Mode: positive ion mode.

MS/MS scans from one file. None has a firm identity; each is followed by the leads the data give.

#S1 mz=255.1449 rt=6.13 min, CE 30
strong (>30%): 123.0916 [C7H11N2+] 255.1459 [C11H19N4O3+ (precursor)]
medium (5-30%): 84.0445 [C4H6NO+] 84.0808 [C5H10N+] 109.0760 [C6H9N2+] 110.0838 123.0553 [C6H7N2O+] 126.0219 126.0549 [C6H8NO2+] 153.0658 [C7H9N2O2+] 170.0924 [C7H12N3O2+ (C4H7NO lost)] 184.1080 [C8H14N3O2+ (C3H5NO lost)] 192.1020 194.1287 [C10H16N3O+ (CH3NO2 lost)] 210.1124 211.1552 [C10H19N4O+ (CO2 lost)] 226.8498 238.1186 [C11H16N3O3+ (NH3 lost)]
weak (<5%): 130.0499 [C5H8NO3+] 130.0862 [C6H12NO2+] 167.0815 [C8H11N2O2+ (C3H8N2O lost)] 238.0380
ID: Tentatively Homoanserine, Cn1cncc1CC(NC(=O)CCCN)C(=O)O or a related isomer (C11H18N4O3, [M+H]+).
Structure candidates for C11H18N4O3 [M+H]+, most likely first: Homoanserine, Cn1cncc1CC(NC(=O)CCCN)C(=O)O (0.40) | not listed (0.60)

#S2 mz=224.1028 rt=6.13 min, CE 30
strong (>30%): 79.0543 [C6H7+] 84.0808 [C5H10N+] 93.0699 [C7H9+] 121.0647 [C8H9O+] 124.0868 [C6H10N3+] 165.0545 [C9H9O3+ (CH5N3 lost)] 179.0434 207.0383 224.1037 [C10H14N3O3+ (precursor)]
medium (5-30%): 58.0652 [C3H8N+] 60.0808 [C3H10N+] 91.0543 [C7H7+] 109.0760 [C6H9N2+] 119.0491 [C8H7O+] 125.0152 130.0861 [C6H12NO2+ (C4H2N2O lost)] 142.0776 170.0726 178.0973 [C9H12N3O+ (CH2O2 lost)] 179.0617 206.0543 207.0567
ID: Ion formula probably C10H14N3O3+.

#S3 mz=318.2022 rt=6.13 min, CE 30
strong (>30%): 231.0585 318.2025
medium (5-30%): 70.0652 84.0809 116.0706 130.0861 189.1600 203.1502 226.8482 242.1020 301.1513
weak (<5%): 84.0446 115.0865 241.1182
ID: Precursor loses C5H7NO3 to 189.1600. Fragments with one fitting formula: 130.0861 C6H12NO2+, 116.0706 C5H10NO2+, 115.0865 C5H11N2O+, 84.0809 C5H10N+, 84.0446 C4H6NO+, 70.0652 C4H8N+. Commonly read as 84.0809 (lysine or pipecolate immonium), 70.0652 (proline immonium), though other structures fit. No confident formula. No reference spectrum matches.

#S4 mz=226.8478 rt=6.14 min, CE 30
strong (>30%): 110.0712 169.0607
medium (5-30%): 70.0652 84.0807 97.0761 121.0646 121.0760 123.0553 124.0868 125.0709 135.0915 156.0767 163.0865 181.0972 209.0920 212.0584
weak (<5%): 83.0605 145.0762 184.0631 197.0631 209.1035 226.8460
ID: No confident formula. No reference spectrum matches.

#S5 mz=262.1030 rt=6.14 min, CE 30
strong (>30%): 84.0445 [C4H6NO+] 130.0498 [C5H8NO3+] 133.0607 [C4H9N2O3+] 147.0764 [C5H11N2O3+] 262.1033 [C9H16N3O6+ (precursor)]
medium (5-30%): 70.0288 [C3H4NO+] 74.0237 [C2H4NO2+] 87.0554 [C3H7N2O+] 88.0757 [C4H10NO+] 101.0709 [C4H9N2O+] 102.0549 [C4H8NO2+] 114.0662 [C4H8N3O+] 115.0695 129.0658 [C5H9N2O2+] 199.0712 [C8H11N2O4+ (CH5NO2 lost)] 216.0979 [C8H14N3O4+ (CH2O2 lost)] 217.0817 [C8H13N2O5+ (CH3NO lost)] 226.8515 227.0663 [C9H11N2O5+ (H2O + NH3 lost)] 228.0502 244.0928 [C9H14N3O5+ (H2O lost)] 245.0767 [C9H13N2O6+ (NH3 lost)]
ID: Tentatively NC(=O)CCC(NC(=O)CC(N)C(=O)O)C(=O)O or a related isomer (C9H15N3O6, [M+H]+).
Structure candidates for C9H15N3O6 [M+H]+, most likely first: NC(=O)CCC(NC(=O)CC(N)C(=O)O)C(=O)O (0.27) | aspartylglutamine, NC(=O)CCC(NC(=O)C(N)CC(=O)O)C(=O)O (0.12) | gamma-Glutamylasparagine, NC(=O)CC(NC(=O)CCC(N)C(=O)O)C(=O)O (0.06) | not listed (0.55)

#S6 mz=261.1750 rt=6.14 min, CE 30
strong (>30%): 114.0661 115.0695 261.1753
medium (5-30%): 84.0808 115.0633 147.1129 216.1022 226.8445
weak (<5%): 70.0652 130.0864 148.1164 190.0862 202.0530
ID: Likely formula C10H21N5O3 ([M+H]+, ion C10H22N5O3+). Likely class: Carboxylic acids and derivatives. The selected precursor is its M+1 isotope peak.

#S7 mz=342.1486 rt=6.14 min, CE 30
strong (>30%): 132.0114 [C4H6NO2S+] 211.1440 [C11H19N2O2+] 342.1482 [C15H24N3O4S+ (precursor)]
medium (5-30%): 82.0652 [C5H8N+] 84.0809 [C5H10N+] 86.0060 [C3H4NS+] 130.0863 [C6H12NO2+] 148.1121 [C10H14N+] 166.1226 [C10H16NO+] 297.1268 [C14H21N2O3S+ (CH3NO lost)] 306.1184 324.1292
weak (<5%): 160.1121 162.1277 175.1229 193.1335 221.1285 226.8455 226.8491 288.1076
ID: Ion formula probably C15H24N3O4S+.

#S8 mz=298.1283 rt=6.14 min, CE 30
strong (>30%): 298.1287 [C14H20NO6+ (precursor)]
medium (5-30%): 87.0441 [C4H7O2+] 164.0707 [C9H10NO2+] 190.0862 [C11H12NO2+] 226.8453 226.8559 239.1136 280.1184 [C14H18NO5+ (H2O lost)]
weak (<5%): 193.1076 [C8H17O5+]
ID: [M+H]+ of C14H19NO6; best candidate, uncertain: COc1ccc(C=NC2C(O)OC(CO)C(O)C2O)cc1.
Structure candidates for C14H19NO6 [M+H]+, most likely first: COc1ccc(C=NC2C(O)OC(CO)C(O)C2O)cc1 (0.65) | not listed (0.35)

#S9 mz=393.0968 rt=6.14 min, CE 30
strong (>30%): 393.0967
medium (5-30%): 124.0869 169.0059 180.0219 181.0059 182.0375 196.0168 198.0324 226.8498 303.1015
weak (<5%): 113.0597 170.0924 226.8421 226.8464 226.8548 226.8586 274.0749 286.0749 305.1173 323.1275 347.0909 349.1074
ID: Fragments with one fitting formula: 170.0924 C7H12N3O2+, 124.0869 C6H10N3+, 113.0597 C6H9O2+. No confident formula. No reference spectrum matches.

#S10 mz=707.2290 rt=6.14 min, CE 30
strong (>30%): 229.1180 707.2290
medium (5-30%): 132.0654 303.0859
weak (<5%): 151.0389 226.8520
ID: Candidate ion formulas, none certain: C32H39N2O16+ (93% of fragment height). Assuming C32H39N2O16+: peaks explained: 303.0859 C16H15O6+, 229.1180 C10H17N2O4+, 151.0389 C8H7O3+, 132.0654 C5H10NO3+. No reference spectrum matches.

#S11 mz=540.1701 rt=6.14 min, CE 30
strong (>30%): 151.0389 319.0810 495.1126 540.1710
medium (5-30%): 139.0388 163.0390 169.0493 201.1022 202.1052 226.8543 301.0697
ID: Precursor loses C2H7N to 495.1126. Fragments with one fitting formula: 169.0493 C8H9O4+, 139.0388 C7H7O3+. No confident formula. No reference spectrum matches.

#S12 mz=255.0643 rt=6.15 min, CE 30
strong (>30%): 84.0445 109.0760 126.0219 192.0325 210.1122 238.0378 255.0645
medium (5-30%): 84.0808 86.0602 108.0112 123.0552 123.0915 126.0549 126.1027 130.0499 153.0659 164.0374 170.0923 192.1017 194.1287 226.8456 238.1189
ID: Precursor loses NH3 to 238.0378, C5H7NO3 to 126.0219. Fragments with one fitting formula: 153.0659 C7H9N2O2+, 130.0499 C5H8NO3+, 126.0549 C6H8NO2+, 123.0915 C7H11N2+, 123.0552 C6H7N2O+, 109.0760 C6H9N2+, 86.0602 C4H8NO+, 84.0808 C5H10N+, 84.0445 C4H6NO+. Commonly read as 84.0808 (lysine or pipecolate immonium), 84.0445 (glutamate or glutamine fragment), though other structures fit. Candidate ion formulas, none certain: C9H12N4O3P+ (78% of fragment height); C7H15N2O6S+ (73% of fragment height). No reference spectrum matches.

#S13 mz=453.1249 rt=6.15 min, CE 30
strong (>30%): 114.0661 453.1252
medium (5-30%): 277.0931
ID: Precursor loses C6H8O6 to 277.0931. Candidate ion formulas, none certain: C18H21N4O10+ (77% of fragment height). The first would be C18H20N4O10 as [M+H]+. Assuming C18H21N4O10+: assigned ions: 277.0931 C12H13N4O4+, 114.0661 C4H8N3O+. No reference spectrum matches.

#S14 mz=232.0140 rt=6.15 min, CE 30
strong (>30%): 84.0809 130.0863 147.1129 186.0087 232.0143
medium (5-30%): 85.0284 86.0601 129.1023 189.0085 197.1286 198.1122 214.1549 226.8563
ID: Precursor loses HNCO to 189.0085, CH2O2 to 186.0087. No confident formula. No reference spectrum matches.

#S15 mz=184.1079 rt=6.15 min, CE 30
strong (>30%): 86.0965 [C5H12N+ (C3H2N2O2 lost)] 110.0838 166.0499 184.1078 [C8H14N3O2+ (precursor)]
medium (5-30%): 123.0916 [C7H11N2+ (CH3NO2 lost)] 124.9998 139.0866 [C7H11N2O+ (CH3NO lost)] 140.1182 [C7H14N3+ (CO2 lost)] 148.0392
weak (<5%): 60.0808 [C3H10N+] 70.0652 [C4H8N+] 97.0761 [C5H9N2+ (C3H5NO2 lost)] 98.9842 109.0760 [C6H9N2+ (C2H5NO2 lost)] 111.0916 [C6H11N2+ (C2H3NO2 lost)] 138.0549 [C7H8NO2+ (CH6N2 lost)] 138.1025 [C7H12N3+ (CH2O2 lost)] 167.0815
ID: Likely formula C8H13N3O2 ([M+H]+, ion C8H14N3O2+).
Structure candidates for C8H13N3O2 [M+H]+, most likely first: 2-amino-3-(2,3-dimethylimidazol-4-yl)propanoic acid, Cc1ncc(CC(N)C(=O)O)n1C (0.39) | 2-amino-3-(3,5-dimethylimidazol-4-yl)propanoic acid, Cc1ncn(C)c1CC(N)C(=O)O (0.04) | not listed (0.57)
